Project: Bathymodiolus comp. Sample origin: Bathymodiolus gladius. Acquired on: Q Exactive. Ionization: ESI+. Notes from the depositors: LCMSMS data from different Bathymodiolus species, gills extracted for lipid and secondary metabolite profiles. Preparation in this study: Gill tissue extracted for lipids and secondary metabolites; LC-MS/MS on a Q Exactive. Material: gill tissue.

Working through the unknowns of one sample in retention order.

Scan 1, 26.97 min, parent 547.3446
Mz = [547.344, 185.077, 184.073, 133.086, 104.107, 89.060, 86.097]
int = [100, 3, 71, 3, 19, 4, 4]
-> By mass alone: 104.107 C5H14NO+, 89.060 C4H9O2+, 86.097 C5H12N+. Often a marker: 104.107 (choline); isomers are possible. No formula scored well. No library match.

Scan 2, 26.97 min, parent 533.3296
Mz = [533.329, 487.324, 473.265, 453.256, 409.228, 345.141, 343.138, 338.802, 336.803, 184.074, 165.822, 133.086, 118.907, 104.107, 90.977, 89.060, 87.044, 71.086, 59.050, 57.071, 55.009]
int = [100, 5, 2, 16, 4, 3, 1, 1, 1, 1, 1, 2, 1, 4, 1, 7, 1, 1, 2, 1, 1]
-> By mass alone: 104.107 C5H14NO+, 89.060 C4H9O2+, 87.044 C4H7O2+, 71.086 C5H11+, 57.071 C4H9+. Often a marker: 104.107 (choline), 89.060 (polyethylene glycol unit); isomers are possible. No formula scored well. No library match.

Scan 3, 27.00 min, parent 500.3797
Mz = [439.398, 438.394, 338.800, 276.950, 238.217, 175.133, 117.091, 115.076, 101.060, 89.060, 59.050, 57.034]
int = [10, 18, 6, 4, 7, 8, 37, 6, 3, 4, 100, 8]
ion = ["", "", "", "", "C15H28NO+", "C9H19O3+", "C6H13O2+", "C6H11O2+", "", "C4H9O2+", "C3H7O+", "C3H5O+"]
-> Tentatively PPG (8), CC(O)COC(C)COC(C)COC(C)COC(C)COC(C)COC(C)COC(C)CO (C24H50O9, [M+NH4]+). Class: Organooxygen compounds. (p = 0.69).
Structure candidates for C24H50O9 [M+NH4]+, most likely first: PPG (8), CC(O)COC(C)COC(C)COC(C)COC(C)COC(C)COC(C)COC(C)CO (0.69); CC(O)COC(C)COC(C)COC(C)COCC(C)OCC(C)OCC(C)OCC(C)O (0.06); none of these (0.25)

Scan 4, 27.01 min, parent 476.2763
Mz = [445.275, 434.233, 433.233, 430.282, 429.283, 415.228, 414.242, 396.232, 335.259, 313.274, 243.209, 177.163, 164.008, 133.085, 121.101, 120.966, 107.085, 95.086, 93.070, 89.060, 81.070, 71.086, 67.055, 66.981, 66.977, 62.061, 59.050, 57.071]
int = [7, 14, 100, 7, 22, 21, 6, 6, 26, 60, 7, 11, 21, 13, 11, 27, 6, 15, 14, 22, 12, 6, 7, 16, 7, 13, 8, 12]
ion = ["", "", "C19H39NaO7P+ loss of C2H5N", "", "", "", "", "", "", "C19H37O3+ loss of C2H7NNaO4P", "", "C13H21+", "C2H8NNaO4P+", "", "C9H13+", "", "C8H11+", "C7H11+", "C7H9+", "C4H9O2+", "C6H9+", "C5H11+", "C5H7+", "", "", "C2H8NO+", "C3H7O+", "C4H9+"]
-> A weak lead: LPE 16:0, C21H44NO7P, [M+Na]+. (p = 0.67)

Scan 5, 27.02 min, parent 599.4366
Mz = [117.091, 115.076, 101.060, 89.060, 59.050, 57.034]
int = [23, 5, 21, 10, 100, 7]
ion = ["C6H13O2+", "C6H11O2+", "C5H9O2+", "C4H9O2+", "C3H7O+", "C3H5O+"]
-> [M+H]+ of C30H62O11; a weak lead is CC(O)COC(C)COC(C)COC(C)COC(C)COCC(C)OCC(C)OCC(C)OCC(C)OCC(C)O or something close to it. Class: Organooxygen compounds. (p = 0.52).
Structure candidates for C30H62O11 [M+H]+, most likely first: PPG (10), CC(O)COC(C)COC(C)COC(C)COC(C)COC(C)COC(C)COC(C)COC(C)COC(C)CO (0.30); CC(O)COC(C)COC(C)COC(C)COC(C)COCC(C)OCC(C)OCC(C)OCC(C)OCC(C)O (0.13); none of these (0.57)

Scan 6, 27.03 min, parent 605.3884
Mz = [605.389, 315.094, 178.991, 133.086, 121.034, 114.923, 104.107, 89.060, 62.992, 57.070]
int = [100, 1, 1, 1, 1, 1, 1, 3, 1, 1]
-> By mass alone: 133.086 C6H13O3+, 104.107 C5H14NO+, 89.060 C4H9O2+, 57.070 C4H9+. Often a marker: 133.086 (polyethylene glycol unit), 104.107 (choline), 89.060 (polyethylene glycol unit); isomers are possible. No formula scored well. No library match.

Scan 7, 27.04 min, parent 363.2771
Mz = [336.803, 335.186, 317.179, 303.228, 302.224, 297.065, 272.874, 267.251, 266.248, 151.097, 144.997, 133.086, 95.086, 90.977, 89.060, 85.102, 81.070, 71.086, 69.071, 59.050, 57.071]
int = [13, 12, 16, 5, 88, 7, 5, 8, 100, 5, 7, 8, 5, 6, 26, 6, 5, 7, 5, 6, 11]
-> By mass alone: 133.086 C6H13O3+, 89.060 C4H9O2+, 85.102 C6H13+, 71.086 C5H11+, 69.071 C5H9+, 59.050 C3H7O+. Often a marker: 89.060 (polyethylene glycol unit); isomers are possible. No formula scored well. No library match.

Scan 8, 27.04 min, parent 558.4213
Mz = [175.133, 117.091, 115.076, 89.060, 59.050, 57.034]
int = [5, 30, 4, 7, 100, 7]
ion = ["C9H19O3+", "C6H13O2+", "C6H11O2+", "C4H9O2+", "C3H7O+", "C3H5O+"]
-> Tentatively PPG (9), CC(O)COC(C)COC(C)COC(C)COC(C)COC(C)COC(C)COC(C)COC(C)CO (C27H56O10, [M+NH4]+). Class: Organooxygen compounds. (p = 0.58).
Structure candidates for C27H56O10 [M+NH4]+, most likely first: PPG (9), CC(O)COC(C)COC(C)COC(C)COC(C)COC(C)COC(C)COC(C)COC(C)CO (0.58); none of these (0.42)

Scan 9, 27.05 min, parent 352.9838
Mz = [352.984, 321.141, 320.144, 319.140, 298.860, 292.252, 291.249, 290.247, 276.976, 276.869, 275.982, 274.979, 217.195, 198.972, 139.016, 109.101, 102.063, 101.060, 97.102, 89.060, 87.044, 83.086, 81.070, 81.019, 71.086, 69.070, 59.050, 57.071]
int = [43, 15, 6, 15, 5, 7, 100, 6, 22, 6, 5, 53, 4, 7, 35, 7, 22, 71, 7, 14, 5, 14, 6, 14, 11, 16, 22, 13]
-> By mass alone: 109.101 C8H13+, 101.060 C5H9O2+, 97.102 C7H13+, 89.060 C4H9O2+, 87.044 C4H7O2+, 83.086 C6H11+, 81.070 C6H9+, 69.070 C5H9+. No formula scored well. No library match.

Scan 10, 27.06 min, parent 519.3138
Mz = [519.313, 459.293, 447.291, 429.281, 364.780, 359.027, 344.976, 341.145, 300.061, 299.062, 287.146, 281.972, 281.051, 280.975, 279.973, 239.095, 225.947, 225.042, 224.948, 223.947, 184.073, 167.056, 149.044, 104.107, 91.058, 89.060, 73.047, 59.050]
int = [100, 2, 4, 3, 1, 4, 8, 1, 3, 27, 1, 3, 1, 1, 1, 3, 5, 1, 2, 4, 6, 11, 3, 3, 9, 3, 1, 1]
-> Likely siloxane background ion. (p = 0.95)

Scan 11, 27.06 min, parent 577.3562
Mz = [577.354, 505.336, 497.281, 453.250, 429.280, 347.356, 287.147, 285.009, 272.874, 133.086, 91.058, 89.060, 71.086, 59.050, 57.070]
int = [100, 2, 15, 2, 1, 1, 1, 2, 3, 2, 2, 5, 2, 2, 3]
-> By mass alone: 89.060 C4H9O2+, 71.086 C5H11+, 59.050 C3H7O+, 57.070 C4H9+. Often a marker: 89.060 (polyethylene glycol unit); isomers are possible. No formula scored well. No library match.

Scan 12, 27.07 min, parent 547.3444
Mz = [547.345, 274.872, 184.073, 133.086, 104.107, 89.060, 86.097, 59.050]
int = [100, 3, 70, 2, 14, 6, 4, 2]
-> By mass alone: 104.107 C5H14NO+, 89.060 C4H9O2+, 86.097 C5H12N+. Often a marker: 104.107 (choline); isomers are possible. No formula scored well. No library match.

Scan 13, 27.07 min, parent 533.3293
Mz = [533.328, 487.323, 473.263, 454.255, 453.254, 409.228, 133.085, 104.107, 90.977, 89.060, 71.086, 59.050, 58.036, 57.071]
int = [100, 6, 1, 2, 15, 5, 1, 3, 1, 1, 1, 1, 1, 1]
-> By mass alone: 104.107 C5H14NO+, 89.060 C4H9O2+, 71.086 C5H11+, 59.050 C3H7O+. Often a marker: 104.107 (choline); isomers are possible. No formula scored well. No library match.

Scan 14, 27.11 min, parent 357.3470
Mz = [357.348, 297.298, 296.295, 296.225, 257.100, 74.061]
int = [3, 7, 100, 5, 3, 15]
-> Best ion formula, uncertain: C21H45N2O2+.

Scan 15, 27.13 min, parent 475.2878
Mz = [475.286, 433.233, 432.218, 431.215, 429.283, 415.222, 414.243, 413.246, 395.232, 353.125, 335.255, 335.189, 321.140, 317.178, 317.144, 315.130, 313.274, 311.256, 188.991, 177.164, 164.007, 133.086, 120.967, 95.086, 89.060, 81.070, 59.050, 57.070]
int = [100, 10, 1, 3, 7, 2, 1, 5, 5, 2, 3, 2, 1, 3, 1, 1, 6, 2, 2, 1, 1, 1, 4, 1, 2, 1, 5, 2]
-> Mass differences fit CH2O2 to 429.283. By mass alone: 95.086 C7H11+, 89.060 C4H9O2+, 81.070 C6H9+, 57.070 C4H9+. Often a marker: 89.060 (polyethylene glycol unit); isomers are possible. No formula scored well. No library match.

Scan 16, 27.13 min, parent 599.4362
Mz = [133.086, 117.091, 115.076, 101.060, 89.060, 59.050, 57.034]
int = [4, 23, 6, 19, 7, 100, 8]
ion = ["C6H13O3+", "C6H13O2+", "C6H11O2+", "C5H9O2+", "C4H9O2+", "C3H7O+", "C3H5O+"]
-> [M+H]+ of C30H62O11; a weak lead is CC(O)COC(C)COC(C)COC(C)COC(C)COCC(C)OCC(C)OCC(C)OCC(C)OCC(C)O or something close to it. Class: Organooxygen compounds. (p = 0.52).
Structure candidates for C30H62O11 [M+H]+, most likely first: PPG (10), CC(O)COC(C)COC(C)COC(C)COC(C)COC(C)COC(C)COC(C)COC(C)COC(C)CO (0.30); CC(O)COC(C)COC(C)COC(C)COC(C)COCC(C)OCC(C)OCC(C)OCC(C)OCC(C)O (0.13); none of these (0.57)

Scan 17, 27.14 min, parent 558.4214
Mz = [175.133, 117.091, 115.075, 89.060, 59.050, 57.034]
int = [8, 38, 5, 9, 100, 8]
ion = ["C9H19O3+", "C6H13O2+", "C6H11O2+", "C4H9O2+", "C3H7O+", "C3H5O+"]
-> Tentatively PPG (9), CC(O)COC(C)COC(C)COC(C)COC(C)COC(C)COC(C)COC(C)COC(C)CO (C27H56O10, [M+NH4]+). Class: Organooxygen compounds. (p = 0.58).
Structure candidates for C27H56O10 [M+NH4]+, most likely first: PPG (9), CC(O)COC(C)COC(C)COC(C)COC(C)COC(C)COC(C)COC(C)COC(C)CO (0.58); none of these (0.42)

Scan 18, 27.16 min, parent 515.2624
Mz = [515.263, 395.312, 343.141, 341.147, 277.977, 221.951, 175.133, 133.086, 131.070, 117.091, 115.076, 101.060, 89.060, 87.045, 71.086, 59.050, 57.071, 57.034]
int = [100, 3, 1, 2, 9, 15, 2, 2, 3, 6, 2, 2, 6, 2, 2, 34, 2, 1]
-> By mass alone: 131.070 C6H11O3+, 117.091 C6H13O2+, 101.060 C5H9O2+, 89.060 C4H9O2+. Often a marker: 89.060 (polyethylene glycol unit); isomers are possible. No formula scored well. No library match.

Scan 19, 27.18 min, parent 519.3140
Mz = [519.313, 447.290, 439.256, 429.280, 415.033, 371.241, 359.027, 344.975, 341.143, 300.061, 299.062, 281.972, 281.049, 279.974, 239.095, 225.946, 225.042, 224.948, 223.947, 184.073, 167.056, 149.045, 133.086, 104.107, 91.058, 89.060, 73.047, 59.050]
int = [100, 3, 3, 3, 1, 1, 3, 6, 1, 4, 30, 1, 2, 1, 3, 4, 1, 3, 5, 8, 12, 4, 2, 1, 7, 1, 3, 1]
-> Likely siloxane background ion. (p = 0.95)
